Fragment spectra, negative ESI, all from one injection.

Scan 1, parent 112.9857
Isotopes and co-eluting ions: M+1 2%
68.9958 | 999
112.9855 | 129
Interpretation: [M-H]- of C2HF3O2, probably Trifluoroacetic acid, O=C(O)C(F)(F)F. Class: Carboxylic acids and derivatives. Elutes at 305 s. Collision energy 77.
Peak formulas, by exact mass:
- 112.9855 = C2F3O2- (precursor)
- 68.9958 = CF3- (CO2 lost)
Possible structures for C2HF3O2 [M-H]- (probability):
- Trifluoroacetic acid, O=C(O)C(F)(F)F 0.82
- something else 0.18

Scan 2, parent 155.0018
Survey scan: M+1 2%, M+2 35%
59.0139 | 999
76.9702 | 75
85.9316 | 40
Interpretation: Best ion formula, uncertain: C3H7O5S-. This scan alone may not settle the call. Elutes at 306 s. Collision energy 77.
Peak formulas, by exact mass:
- 76.9702 = CHO2S- (C2H6O3 lost)
- 59.0139 = C2H3O2- (CH4O3S lost)

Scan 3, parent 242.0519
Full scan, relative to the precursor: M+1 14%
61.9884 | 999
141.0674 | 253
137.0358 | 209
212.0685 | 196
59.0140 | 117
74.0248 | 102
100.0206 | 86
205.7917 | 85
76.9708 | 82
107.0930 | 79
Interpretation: Best ion formula, uncertain: C6H12NO9-. This scan alone may not settle the call. Elutes at 308 s. Collision energy 77.
Peak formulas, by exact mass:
- 74.0248 = C2H4NO2- (C4H8O7 lost)
- 59.0140 = C2H3O2- (C4H9NO7 lost)

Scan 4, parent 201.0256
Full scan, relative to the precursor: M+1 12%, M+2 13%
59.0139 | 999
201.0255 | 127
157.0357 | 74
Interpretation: Candidate ion formulas, none certain: C5H13O4S2- (53% of fragment height). Elutes at 306 s. Collision energy 77.

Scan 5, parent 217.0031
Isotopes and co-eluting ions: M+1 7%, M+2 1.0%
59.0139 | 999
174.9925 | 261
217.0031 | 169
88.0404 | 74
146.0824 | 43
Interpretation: Neutral losses: C2H2O to 174.9925. Small ions: 59.0139 C2H3O2-. Candidate ion formulas, none certain: C4H11O6P2- (45% of fragment height). Elutes at 306 s. Collision energy 77.

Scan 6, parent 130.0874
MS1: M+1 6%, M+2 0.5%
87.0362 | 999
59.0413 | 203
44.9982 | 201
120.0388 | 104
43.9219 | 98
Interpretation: Ion C6H12NO2-, likely [M-H]- of C6H13NO2; structure open. Some main peaks are unassigned, so the spectrum may be mixed. Elutes at 305 s. Collision energy 77.

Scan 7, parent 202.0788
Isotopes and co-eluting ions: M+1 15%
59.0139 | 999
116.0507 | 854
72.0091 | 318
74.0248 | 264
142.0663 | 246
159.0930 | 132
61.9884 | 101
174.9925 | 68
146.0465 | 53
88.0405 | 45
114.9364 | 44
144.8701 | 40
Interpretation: No annotation. Elutes at 304 s. Collision energy 77.

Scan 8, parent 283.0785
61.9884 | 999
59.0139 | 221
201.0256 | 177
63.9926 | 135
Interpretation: Candidate ion formulas, none certain: C8H15N2O9- (71% of fragment height). Under C8H15N2O9-: main product ions: 201.0256 C4H9O9-, 59.0139 C2H3O2-. The spectrum may be mixed. Elutes at 307 s. Collision energy 77.

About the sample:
Species: Mus musculus
Acquired on: Thermo orbitrap exploris 240
Material: differentiated brown adipocytes
Genotype: control (empty vector)
Treatment: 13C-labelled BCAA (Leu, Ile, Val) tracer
Time: 24 h
Run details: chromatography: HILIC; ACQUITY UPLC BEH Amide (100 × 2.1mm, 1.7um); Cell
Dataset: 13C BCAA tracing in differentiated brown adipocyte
